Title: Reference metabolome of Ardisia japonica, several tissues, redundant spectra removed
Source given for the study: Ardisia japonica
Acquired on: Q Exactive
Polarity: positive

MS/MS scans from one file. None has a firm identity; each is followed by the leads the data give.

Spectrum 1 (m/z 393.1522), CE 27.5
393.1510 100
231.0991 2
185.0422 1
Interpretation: Ion formula C18H26NaO8+; adduct and structure open. (p = 1.00).
Peak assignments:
185.0422: C6H10NaO5+
231.0991: C12H16NaO3+
393.1510: C18H26NaO8+ precursor

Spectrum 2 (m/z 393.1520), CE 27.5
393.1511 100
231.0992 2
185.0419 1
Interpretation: Ion formula C18H26NaO8+; adduct and structure open. (p = 1.00).
Peak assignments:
185.0419: C6H10NaO5+
231.0992: C12H16NaO3+
393.1511: C18H26NaO8+ precursor

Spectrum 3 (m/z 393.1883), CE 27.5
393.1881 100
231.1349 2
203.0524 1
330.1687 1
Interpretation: Ion C19H30NaO7+, likely [M+Na]+ of C19H30O7; structure open. (p = 0.80).
Peak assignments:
203.0524: C6H12NaO6+
231.1349: C13H20NaO2+
393.1881: C19H30NaO7+ precursor
Ranked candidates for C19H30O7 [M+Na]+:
CC(=O)C=CC1C(C)=CC(OC2OC(CO)C(O)C(O)C2O)CC1(C)C 0.09
CC1CCC(C(C)C)C2(OC3OC(CO)C(O)C(O)C3O)CC(=O)C=C12 (in silico) 0.03
none of these 0.88

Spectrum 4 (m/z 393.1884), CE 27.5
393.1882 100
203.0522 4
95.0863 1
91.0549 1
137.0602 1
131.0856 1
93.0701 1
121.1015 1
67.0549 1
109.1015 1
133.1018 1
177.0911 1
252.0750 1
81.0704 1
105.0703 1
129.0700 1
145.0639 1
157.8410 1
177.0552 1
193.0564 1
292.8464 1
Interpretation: Best ion formula, uncertain: C19H30NaO7+. (p = 0.81).
Peak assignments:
67.0549: C5H7+
81.0704: C6H9+
91.0549: C7H7+
93.0701: C7H9+
95.0863: C7H11+
105.0703: C8H9+
109.1015: C8H13+
121.1015: C9H13+
129.0700: C10H9+
131.0856: C10H11+
133.1018: C10H13+
137.0602: C8H9O2+
177.0552: C10H9O3+
177.0911: C11H13O2+
203.0522: C6H12NaO6+
393.1882: C19H30NaO7+ precursor

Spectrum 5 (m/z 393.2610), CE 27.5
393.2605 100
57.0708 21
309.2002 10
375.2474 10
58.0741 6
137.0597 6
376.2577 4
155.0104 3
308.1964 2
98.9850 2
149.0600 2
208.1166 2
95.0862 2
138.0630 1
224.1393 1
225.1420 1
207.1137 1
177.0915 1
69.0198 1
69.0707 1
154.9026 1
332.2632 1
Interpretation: Best ion formula, uncertain: C21H38NaO5+. (p = 0.68).
Peak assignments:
57.0708: C4H9+
69.0707: C5H9+
95.0862: C7H11+
137.0597: C8H9O2+
149.0600: C9H9O2+
177.0915: C11H13O2+
393.2605: C21H38NaO5+ precursor

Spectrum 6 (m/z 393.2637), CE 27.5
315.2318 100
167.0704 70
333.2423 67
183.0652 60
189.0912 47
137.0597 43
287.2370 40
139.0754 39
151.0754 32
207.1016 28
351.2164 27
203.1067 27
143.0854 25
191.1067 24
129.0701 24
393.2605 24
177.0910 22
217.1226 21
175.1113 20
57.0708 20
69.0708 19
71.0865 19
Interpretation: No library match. Formula candidates: C23H37O5+ 0.88. Assuming C23H37O5+: fragments: 351.2164 C20H31O5+, 333.2423 C21H33O3+, 315.2318 C21H31O2+, 287.2370 C20H31O+, 217.1226 C14H17O2+, 207.1016 C12H15O3+, 203.1067 C13H15O2+, 191.1067 C12H15O2+, 189.0912 C12H13O2+, 183.0652 C9H11O4+, 177.0910 C11H13O2+, 175.1113 C12H15O+, 167.0704 C9H11O3+, 151.0754 C9H11O2+, 143.0854 C11H11+, 139.0754 C8H11O2+, 137.0597 C8H9O2+, 129.0701 C10H9+, 71.0865 C5H11+, 69.0708 C5H9+, 57.0708 C4H9+. Precursor loses C3H6 to 351.2164, C2H4O2 to 333.2423.

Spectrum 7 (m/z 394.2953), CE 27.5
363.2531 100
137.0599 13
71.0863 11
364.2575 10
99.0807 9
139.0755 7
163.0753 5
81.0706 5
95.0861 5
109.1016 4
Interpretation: Best ion formula, uncertain: C23H40NO4+. (p = 0.83).
Peak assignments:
71.0863: C5H11+
81.0706: C6H9+
95.0861: C7H11+
99.0807: C6H11O+
109.1016: C8H13+
137.0599: C8H9O2+
139.0755: C8H11O2+
163.0753: C10H11O2+
363.2531: C22H35O4+

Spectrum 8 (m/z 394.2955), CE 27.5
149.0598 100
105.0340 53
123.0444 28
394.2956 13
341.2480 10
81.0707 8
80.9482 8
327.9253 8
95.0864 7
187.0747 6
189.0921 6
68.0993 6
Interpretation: Best ion formula, uncertain: C23H40NO4+. (p = 0.84).
Peak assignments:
81.0707: C6H9+
95.0864: C7H11+
105.0340: C7H5O+
123.0444: C7H7O2+
149.0598: C9H9O2+
187.0747: C12H11O2+
341.2480: C23H33O2+
394.2956: C23H40NO4+ precursor
